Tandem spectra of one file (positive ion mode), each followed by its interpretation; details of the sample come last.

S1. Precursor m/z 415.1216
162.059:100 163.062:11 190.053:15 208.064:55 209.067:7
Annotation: The ion at 208.064 would be the monomer if this is a proton-bound dimer. Candidate ion formulas, none certain: C14H27N2O8S2+ (score 0.09, explains 100%). tR 2.7 min.

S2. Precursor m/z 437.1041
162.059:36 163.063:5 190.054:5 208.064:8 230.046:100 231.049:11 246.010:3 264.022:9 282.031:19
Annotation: Candidate ion formulas, none certain: C19H21N2O8S+ (score 0.15, explains 95%). tR 2.7 min.

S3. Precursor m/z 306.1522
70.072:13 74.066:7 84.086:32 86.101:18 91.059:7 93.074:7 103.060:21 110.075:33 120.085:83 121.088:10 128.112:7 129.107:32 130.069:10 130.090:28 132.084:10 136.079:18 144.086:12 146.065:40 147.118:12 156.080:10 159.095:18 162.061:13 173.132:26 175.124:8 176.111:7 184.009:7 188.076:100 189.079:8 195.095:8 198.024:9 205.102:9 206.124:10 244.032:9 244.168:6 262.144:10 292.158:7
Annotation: Candidate ion formulas, none certain: C17H24NO2S+ (score 0.11, explains 56%). tR 2.8 min.

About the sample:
Source: Mus musculus
Instrument: impact
Infection phase: post
Extract: 50% methanol
Treatment: Trypanosoma cruzi infection (CL+Luc)
Latitude and longitude as deposited: 32.84 N, 117.26 W
Material: feces
Method: LC-MS C18 positive ESI, maXis Impact
Health: Chagas disease (infected)
Time: day 17 post-infection
Accession: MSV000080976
